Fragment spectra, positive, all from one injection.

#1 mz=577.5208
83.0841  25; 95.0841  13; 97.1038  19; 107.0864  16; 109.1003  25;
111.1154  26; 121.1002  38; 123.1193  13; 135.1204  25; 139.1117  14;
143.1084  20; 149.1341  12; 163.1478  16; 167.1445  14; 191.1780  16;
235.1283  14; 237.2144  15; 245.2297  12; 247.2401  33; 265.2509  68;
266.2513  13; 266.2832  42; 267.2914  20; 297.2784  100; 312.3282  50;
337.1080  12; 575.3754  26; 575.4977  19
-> Best ion formula, uncertain: C37H69O4+. Elutes at 571 s.

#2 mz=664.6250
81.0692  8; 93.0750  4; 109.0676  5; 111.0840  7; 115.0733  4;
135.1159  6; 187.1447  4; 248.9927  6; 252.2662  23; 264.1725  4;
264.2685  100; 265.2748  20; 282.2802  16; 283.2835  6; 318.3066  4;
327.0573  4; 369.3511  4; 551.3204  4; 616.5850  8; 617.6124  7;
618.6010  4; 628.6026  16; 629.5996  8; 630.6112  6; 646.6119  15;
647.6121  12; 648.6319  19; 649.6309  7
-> C42H82NO4+; most likely C42H81NO4 as [M+H]+. No structure assigned. A better scan would help confirm this. (p = 0.87). Elutes at 571 s.
Peaks:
  81.0692 C6H9+
  135.1159 C10H15+
  264.2685 C18H34N+
  628.6026 C42H78NO2+ (loss of 2 H2O)
  646.6119 C42H80NO3+ (loss of H2O)

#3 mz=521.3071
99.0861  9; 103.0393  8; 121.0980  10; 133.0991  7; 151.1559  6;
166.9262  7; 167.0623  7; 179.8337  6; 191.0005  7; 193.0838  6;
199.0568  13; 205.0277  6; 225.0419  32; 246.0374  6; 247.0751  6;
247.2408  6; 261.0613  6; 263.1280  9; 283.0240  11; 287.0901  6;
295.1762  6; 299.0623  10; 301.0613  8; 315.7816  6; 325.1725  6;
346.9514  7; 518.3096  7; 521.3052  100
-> Reads as siloxane background ion. A better scan would help confirm this. (p = 0.81). Elutes at 571 s.

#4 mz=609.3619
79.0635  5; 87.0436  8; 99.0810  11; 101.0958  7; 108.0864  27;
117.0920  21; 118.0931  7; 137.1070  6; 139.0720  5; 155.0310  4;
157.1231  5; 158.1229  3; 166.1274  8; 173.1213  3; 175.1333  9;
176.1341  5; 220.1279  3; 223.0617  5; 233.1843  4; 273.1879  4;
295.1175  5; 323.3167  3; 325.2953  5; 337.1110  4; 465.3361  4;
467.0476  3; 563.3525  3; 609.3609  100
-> Fragments with one fitting formula: 137.1070 C8H13N2+, 101.0958 C6H13O+, 87.0436 C4H7O2+. No confident formula. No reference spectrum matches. Elutes at 571 s.

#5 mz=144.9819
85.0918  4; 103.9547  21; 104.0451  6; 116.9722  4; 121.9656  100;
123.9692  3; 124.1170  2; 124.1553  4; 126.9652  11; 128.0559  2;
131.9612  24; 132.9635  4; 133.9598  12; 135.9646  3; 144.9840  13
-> Reads as inorganic or metal-containing ion. (p = 0.80). Elutes at 572 s.

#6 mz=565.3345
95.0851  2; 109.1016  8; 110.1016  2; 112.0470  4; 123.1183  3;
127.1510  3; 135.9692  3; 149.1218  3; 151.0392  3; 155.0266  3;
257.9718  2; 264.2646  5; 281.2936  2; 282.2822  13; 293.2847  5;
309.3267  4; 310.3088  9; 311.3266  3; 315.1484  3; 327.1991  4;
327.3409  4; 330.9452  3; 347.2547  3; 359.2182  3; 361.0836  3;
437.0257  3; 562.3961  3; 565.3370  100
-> Fragments with one fitting formula: 109.1016 C8H13+, 95.0851 C7H11+. No confident formula. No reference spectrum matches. Elutes at 572 s.

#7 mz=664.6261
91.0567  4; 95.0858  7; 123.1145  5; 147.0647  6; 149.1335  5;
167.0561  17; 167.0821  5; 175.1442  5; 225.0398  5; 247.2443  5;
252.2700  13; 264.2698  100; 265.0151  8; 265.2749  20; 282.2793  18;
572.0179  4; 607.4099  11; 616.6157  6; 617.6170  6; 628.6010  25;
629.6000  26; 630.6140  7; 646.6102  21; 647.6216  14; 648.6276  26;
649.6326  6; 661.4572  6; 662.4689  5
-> Ion formula C42H82NO4+; adduct and structure open. A better scan would help confirm this. Elutes at 572 s.

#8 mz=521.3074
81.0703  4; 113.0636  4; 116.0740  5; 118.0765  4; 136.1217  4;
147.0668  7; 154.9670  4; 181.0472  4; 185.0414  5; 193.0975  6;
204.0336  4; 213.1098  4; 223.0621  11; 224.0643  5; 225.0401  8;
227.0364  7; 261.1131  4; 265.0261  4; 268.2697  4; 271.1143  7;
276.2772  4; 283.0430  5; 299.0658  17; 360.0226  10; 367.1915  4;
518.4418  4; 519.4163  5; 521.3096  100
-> Reads as siloxane background ion. A better scan would help confirm this. (p = 0.90). Elutes at 573 s.

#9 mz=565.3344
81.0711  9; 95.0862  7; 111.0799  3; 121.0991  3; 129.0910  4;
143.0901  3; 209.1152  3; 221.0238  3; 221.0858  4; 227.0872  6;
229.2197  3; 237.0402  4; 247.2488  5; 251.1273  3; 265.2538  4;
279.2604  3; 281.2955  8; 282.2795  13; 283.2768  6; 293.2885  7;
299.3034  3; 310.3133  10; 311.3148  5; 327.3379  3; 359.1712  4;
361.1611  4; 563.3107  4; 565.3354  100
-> Fragments with one fitting formula: 129.0910 C7H13O2+, 111.0799 C7H11O+. No confident formula. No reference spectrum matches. Elutes at 573 s.

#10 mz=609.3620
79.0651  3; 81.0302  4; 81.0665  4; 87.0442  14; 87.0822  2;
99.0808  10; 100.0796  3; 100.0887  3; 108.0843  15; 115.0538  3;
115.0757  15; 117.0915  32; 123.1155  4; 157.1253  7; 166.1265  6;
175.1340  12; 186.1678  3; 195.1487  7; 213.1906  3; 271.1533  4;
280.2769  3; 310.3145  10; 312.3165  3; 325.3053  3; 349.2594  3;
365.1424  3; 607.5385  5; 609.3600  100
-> Fragments with one fitting formula: 115.0757 C6H11O2+, 115.0538 C9H7+, 99.0808 C6H11O+, 87.0442 C4H7O2+. No confident formula. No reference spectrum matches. Elutes at 574 s.

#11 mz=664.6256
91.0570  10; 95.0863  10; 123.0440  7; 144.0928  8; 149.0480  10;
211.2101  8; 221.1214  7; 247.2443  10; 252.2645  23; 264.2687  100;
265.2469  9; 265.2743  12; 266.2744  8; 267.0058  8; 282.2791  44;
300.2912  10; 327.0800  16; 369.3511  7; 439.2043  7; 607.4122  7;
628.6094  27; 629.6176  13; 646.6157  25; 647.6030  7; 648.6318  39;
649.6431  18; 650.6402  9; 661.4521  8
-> C42H82NO4+; most likely C42H81NO4 as [M+H]+. No structure assigned. Elutes at 574 s.

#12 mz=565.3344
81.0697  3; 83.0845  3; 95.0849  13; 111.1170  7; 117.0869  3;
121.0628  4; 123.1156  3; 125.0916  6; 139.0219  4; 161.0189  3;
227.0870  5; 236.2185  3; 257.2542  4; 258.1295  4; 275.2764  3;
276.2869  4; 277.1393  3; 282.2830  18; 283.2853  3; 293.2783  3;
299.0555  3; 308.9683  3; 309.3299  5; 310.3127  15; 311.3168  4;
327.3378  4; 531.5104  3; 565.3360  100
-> Fragments with one fitting formula: 111.1170 C8H15+, 81.0697 C6H9+. No confident formula. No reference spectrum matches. Elutes at 575 s.

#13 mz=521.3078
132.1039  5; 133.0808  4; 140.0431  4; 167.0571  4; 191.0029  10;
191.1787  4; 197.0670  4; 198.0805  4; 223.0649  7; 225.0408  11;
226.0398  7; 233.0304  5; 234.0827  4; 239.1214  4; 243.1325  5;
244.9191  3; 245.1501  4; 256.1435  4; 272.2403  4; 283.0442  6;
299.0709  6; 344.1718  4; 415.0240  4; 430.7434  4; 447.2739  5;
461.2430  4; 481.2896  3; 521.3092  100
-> Reads as siloxane background ion. A better scan would help confirm this. (p = 0.93). Elutes at 575 s.

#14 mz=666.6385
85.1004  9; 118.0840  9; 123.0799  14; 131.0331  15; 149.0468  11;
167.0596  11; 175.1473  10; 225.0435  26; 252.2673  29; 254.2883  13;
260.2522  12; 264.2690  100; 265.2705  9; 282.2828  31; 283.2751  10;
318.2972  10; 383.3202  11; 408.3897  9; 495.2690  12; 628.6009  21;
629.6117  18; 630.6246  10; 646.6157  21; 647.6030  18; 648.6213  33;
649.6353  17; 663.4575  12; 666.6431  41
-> A weak lead: Cer 42:1;O3, C42H83NO4, [M+H]+. Elutes at 576 s.

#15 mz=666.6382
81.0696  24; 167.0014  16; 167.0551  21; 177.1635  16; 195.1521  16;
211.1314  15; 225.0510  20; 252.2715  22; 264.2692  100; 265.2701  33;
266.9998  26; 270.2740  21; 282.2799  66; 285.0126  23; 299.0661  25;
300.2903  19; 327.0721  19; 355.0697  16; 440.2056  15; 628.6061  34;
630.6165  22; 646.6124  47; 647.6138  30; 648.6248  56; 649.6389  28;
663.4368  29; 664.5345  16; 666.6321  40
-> Precursor loses H2O to 648.6248, 2 H2O to 630.6165. Fragments with one fitting formula: 81.0696 C6H9+. No confident formula. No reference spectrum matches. Elutes at 577 s.

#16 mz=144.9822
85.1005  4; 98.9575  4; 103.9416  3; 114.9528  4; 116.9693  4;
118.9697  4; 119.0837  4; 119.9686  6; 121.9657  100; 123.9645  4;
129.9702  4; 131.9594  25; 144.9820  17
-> Reads as inorganic or metal-containing ion. (p = 0.80). Elutes at 578 s.

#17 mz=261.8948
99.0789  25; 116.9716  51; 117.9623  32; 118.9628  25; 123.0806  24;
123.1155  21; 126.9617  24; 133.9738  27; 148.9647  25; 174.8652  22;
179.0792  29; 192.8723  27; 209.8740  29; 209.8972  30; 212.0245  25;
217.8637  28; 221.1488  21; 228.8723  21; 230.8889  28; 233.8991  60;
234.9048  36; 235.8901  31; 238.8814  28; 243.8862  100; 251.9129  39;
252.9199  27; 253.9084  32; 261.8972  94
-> Reads as inorganic or metal-containing ion. (p = 0.65). Elutes at 578 s.

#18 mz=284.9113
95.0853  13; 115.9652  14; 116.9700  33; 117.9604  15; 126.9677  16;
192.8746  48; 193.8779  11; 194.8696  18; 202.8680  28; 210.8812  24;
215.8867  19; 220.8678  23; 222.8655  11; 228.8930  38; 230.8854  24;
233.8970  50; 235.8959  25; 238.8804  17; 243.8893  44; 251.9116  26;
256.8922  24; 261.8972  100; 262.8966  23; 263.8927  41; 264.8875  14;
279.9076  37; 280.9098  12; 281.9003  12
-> Reads as inorganic or metal-containing ion. (p = 0.65). Elutes at 578 s.

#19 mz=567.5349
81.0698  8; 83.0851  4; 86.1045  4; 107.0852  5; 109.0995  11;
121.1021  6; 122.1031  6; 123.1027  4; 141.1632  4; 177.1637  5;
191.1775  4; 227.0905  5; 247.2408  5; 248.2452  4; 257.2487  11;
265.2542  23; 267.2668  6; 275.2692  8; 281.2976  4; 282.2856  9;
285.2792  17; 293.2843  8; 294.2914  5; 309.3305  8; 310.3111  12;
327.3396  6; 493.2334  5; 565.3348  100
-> Best ion formula, uncertain: C36H71O4+. Some main peaks are unassigned, so the spectrum may be mixed. Elutes at 579 s.

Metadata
Sample origin: Homo sapiens
Mass spectrometer: maXis
Study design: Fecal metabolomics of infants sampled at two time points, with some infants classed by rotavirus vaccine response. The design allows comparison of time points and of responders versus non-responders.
Recent antibiotic use: <6 months
Clinical group: rotavirus vaccine non-responder
Material: stool
Extract: ethanol extraction
Project: CMI - UVA Fecal Metabolomics 10.11.2018
MassIVE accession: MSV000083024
